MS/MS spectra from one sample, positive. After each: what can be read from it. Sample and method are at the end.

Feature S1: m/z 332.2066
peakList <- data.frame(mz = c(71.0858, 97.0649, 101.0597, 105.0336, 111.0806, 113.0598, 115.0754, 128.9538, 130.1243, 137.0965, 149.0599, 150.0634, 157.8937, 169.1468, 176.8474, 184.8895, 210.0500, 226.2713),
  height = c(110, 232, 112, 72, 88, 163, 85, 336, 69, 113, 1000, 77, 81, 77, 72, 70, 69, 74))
Low-mass fragments fit 137.0965 C9H13O+, 115.0754 C6H11O2+, 113.0598 C6H9O2+, 111.0806 C7H11O+, 101.0597 C5H9O2+, 97.0649 C6H9O+, 71.0858 C5H11+. Observed at 404 s.

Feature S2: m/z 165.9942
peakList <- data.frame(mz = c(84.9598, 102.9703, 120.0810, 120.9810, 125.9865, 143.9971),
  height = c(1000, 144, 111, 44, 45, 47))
Probably not a sample metabolite as such: calcium adduct ion, CaC6H6O3+. Observed at 577 s.

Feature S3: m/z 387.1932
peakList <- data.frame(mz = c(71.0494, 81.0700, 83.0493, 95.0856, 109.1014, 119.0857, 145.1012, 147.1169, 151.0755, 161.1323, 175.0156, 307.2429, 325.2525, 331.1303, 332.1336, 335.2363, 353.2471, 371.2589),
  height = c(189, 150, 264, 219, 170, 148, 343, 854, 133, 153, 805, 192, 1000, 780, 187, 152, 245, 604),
  label = c("C4H7O+", "C6H9+", "C5H7O+", "C7H11+", "C8H13+", "C9H11+", "C11H13+", "C11H15+", "C9H11O2+", "C12H17+", NA, NA, NA, "C17H19N2O5+ (C4H8 lost)", NA, NA, NA, NA))
Tentative composition C21H27N2O5+. A better scan would help confirm this. Observed at 284 s.

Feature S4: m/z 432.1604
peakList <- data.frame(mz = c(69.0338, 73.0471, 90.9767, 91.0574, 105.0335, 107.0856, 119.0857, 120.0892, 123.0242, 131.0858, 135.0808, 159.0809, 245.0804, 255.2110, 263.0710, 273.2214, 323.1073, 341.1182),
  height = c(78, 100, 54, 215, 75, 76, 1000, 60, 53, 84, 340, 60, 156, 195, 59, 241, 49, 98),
  label = c("C4H5O+", NA, NA, NA, "C7H5O+", "C8H11+", "C9H11+", NA, "C7H4FO+", "C10H11+", NA, NA, "C14H13O4+", NA, NA, NA, NA, NA))
Tentative composition C26H23FNO4+. A better scan would help confirm this. Observed at 300 s.

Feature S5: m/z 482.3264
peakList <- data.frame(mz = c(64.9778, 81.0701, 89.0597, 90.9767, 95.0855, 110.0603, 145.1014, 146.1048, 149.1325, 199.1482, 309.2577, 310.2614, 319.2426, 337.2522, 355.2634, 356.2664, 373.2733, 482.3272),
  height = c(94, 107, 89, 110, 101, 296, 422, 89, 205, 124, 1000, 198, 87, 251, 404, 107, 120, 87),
  label = c(NA, "C6H9+", NA, NA, "C7H11+", "C6H8NO+", "C11H13+", NA, "C11H17+", "C15H19+", "C23H33+", NA, "C24H31+", "C24H33O+", "C24H35O2+", NA, "C24H37O3+", "C30H44NO4+ precursor"))
Ion C30H44NO4+, likely [M+H]+ of C30H43NO4; structure open. Class: Steroids and steroid derivatives. Observed at 316 s.
Candidates for C30H43NO4 [M+H]+, with the chance of each: CC(CCC(=O)Nc1ccccc1O)C1CCC2C3CCC4CC(O)CCC4(C)C3CC(=O)C12C (in silico), p=0.07 | CC(CCC(=O)Nc1ccc(O)cc1)C1CCC2C3CCC4CC(O)CCC4(C)C3CC(=O)C12C (in silico), p=0.06 | none of these, p=0.87

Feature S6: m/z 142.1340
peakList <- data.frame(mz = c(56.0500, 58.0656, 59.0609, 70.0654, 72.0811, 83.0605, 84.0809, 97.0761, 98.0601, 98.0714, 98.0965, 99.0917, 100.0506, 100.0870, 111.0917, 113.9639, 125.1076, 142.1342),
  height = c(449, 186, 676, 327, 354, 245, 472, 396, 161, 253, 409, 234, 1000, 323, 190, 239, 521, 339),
  label = c("C3H6N+ (C4H10N2 lost)", "C3H8N+ (C4H8N2 lost)", "C2H7N2+ (C5H9N lost)", "C4H8N+ (C3H8N2 lost)", "C4H10N+ (C3H6N2 lost)", "C4H7N2+ (C3H9N lost)", "C5H10N+ (C2H6N2 lost)", "C5H9N2+ (C2H7N lost)", NA, "C4H8N3+ (C3H8 lost)", "C6H12N+ (CH4N2 lost)", "C5H11N2+ (C2H5N lost)", NA, "C4H10N3+ (C3H6 lost)", "C6H11N2+ (CH5N lost)", NA, "C7H13N2+ (NH3 lost)", "C7H16N3+ precursor"))
Ion formula C7H16N3+; adduct and structure open. Observed at 460 s.

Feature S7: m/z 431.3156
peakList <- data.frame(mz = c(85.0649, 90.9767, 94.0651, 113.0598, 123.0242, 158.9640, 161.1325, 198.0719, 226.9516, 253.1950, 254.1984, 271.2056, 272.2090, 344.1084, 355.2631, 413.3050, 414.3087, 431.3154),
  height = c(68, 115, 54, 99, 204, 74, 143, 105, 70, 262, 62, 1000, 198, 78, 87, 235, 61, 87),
  label = c("C5H9O+", NA, NA, "C6H9O2+", NA, NA, "C12H17+", NA, NA, "C19H25+", NA, "C19H27O+", NA, NA, "C24H35O2+ (C3H8O2 lost)", "C27H41O3+ (H2O lost)", NA, "C27H43O4+ precursor"))
Ion C27H43O4+, likely [M+H]+ of C27H42O4; structure open. Class: Steroids and steroid derivatives. Observed at 359 s.

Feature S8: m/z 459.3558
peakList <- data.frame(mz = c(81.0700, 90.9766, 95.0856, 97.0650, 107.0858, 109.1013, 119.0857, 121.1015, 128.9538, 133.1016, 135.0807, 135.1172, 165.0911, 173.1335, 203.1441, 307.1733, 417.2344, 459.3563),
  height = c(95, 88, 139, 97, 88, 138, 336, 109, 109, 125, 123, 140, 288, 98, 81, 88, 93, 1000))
Low-mass fragments fit 135.1172 C10H15+, 135.0807 C9H11O+, 133.1016 C10H13+, 121.1015 C9H13+, 119.0857 C9H11+, 109.1013 C8H13+, 107.0858 C8H11+, 97.0650 C6H9O+, 95.0856 C7H11+, 81.0700 C6H9+. Observed at 323 s.

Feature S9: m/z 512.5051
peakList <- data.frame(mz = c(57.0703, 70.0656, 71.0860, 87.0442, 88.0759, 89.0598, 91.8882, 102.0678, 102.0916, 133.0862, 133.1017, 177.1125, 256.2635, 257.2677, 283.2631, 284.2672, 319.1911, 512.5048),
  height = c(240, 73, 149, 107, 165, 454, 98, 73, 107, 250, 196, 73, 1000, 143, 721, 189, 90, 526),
  label = c("C4H9+", "C4H8N+", "C5H11+", "C4H7O2+", "C4H10NO+", NA, NA, NA, "C5H12NO+", NA, "C10H13+", NA, "C16H34NO+", NA, "C18H35O2+", NA, NA, "C32H66NO3+ precursor"))
Tentative composition C32H66NO3+. A better scan would help confirm this. Observed at 421 s.

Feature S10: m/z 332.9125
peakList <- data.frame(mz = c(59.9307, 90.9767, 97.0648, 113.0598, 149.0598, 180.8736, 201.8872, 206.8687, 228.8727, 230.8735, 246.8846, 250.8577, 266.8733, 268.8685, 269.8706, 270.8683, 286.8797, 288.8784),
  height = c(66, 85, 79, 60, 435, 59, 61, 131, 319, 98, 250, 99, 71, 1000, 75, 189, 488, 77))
Likely inorganic or metal-containing ion. Observed at 506 s.

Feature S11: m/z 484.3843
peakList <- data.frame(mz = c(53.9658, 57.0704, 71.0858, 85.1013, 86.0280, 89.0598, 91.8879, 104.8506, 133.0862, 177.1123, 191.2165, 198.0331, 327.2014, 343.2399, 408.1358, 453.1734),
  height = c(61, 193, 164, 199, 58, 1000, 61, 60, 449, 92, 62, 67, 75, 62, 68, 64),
  label = c(NA, "C4H9+", "C5H11+", "C6H13+", NA, "C4H9O2+", NA, NA, "C6H13O3+", "C8H17O4+", NA, NA, "C14H31O8+", NA, NA, NA))
Tentatively CCCCCCCCCCOCCOCCOCCOCCOCCOCCOCCO or a related isomer (C24H50O8, [M+NH4]+). Class: Organooxygen compounds. Observed at 324 s.
Candidates for C24H50O8 [M+NH4]+, with the chance of each: CCCCCCCCCCOCCOCCOCCOCCOCCOCCOCCO, p=0.64 | none of these, p=0.36

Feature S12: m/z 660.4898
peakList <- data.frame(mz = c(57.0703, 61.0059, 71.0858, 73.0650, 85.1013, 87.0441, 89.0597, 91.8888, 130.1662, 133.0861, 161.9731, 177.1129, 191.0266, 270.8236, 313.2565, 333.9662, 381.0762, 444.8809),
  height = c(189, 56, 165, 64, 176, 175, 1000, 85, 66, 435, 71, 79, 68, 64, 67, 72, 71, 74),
  label = c("C4H9+", NA, "C5H11+", "C4H9O+", "C6H13+", "C4H7O2+", "C4H9O2+", NA, NA, "C6H13O3+", NA, "C8H17O4+", NA, NA, NA, NA, NA, NA))
Tentatively CCCCCCCCCCOCCOCCOCCOCCOCCOCCOCCOCCOCCOCCOCCO or a related isomer (C32H66O12, [M+NH4]+). Class: Organooxygen compounds. Observed at 320 s.
Candidates for C32H66O12 [M+NH4]+, with the chance of each: CCCCCCCCCCOCCOCCOCCOCCOCCOCCOCCOCCOCCOCCOCCO, p=0.58 | none of these, p=0.42
